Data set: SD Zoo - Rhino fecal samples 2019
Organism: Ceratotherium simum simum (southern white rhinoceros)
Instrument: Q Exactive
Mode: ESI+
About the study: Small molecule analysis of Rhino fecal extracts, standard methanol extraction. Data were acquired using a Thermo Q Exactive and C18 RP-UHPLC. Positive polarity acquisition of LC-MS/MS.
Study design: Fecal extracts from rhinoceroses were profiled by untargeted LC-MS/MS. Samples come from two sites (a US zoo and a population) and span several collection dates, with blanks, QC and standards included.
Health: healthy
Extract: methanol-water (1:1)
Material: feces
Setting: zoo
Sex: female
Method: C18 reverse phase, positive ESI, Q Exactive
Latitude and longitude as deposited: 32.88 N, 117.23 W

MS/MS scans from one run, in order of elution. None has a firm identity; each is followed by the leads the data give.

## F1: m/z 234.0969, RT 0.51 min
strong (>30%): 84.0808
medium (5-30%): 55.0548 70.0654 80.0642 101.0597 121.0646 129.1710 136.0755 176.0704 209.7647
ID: Ion formula probably C9H16NO6+.
Peak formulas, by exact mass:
  55.0548 = C4H7+
  70.0654 = C4H8N+
  84.0808 = C5H10N+
  101.0597 = C5H9O2+
  121.0646 = C8H9O+
  136.0755 = C8H10NO+ (loss of CH6O5)

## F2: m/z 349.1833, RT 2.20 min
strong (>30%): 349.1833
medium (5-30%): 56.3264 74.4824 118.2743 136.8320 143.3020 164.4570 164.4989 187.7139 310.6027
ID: The ion is C14H30NaO8+. This ion alone may not settle the call.

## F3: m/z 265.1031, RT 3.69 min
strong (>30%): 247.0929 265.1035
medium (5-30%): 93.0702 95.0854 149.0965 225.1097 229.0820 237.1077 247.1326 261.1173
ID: Neutral losses: H2O to 247.0929, CO to 237.1077, 2 H2O to 229.0820. Fragments with one fitting formula: 149.0965 C10H13O+, 95.0854 C7H11+, 93.0702 C7H9+.

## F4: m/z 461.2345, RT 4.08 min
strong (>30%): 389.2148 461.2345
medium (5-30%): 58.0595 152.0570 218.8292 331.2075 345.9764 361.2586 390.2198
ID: Ion formula probably C20H38NaO10+.
Peak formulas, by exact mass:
  389.2148 = C17H34NaO8+ (loss of C3H4O2)
  461.2345 = C20H38NaO10+ (precursor)
Candidates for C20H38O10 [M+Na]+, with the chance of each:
  C=CCOCCOCCOCCOCCOCCOCCOCCOCCC(=O)O, p=0.47
  other, p=0.53

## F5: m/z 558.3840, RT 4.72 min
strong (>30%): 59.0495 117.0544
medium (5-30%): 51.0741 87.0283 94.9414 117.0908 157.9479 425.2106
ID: Ion C26H56NO11+, likely [M+NH4]+ of C26H52O11; structure open.
Peak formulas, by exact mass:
  59.0495 = C3H7O+
  117.0544 = C5H9O3+
  117.0908 = C6H13O2+
Candidates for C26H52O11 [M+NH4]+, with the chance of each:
  CC(O)COC(C)COC(C)COC(C)COC(C)COC(C)COC(C)COC(C)COCC(=O)O (in silico), p=0.11
  CC(CO)OCC(C)OCC(C)OCC(C)OCC(C)OCC(C)OCC(C)OCC(C)OCC(=O)O (in silico), p=0.03
  other, p=0.86

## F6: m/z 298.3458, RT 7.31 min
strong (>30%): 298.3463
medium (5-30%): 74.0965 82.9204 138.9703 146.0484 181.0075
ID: Ion formula probably C20H44N+.
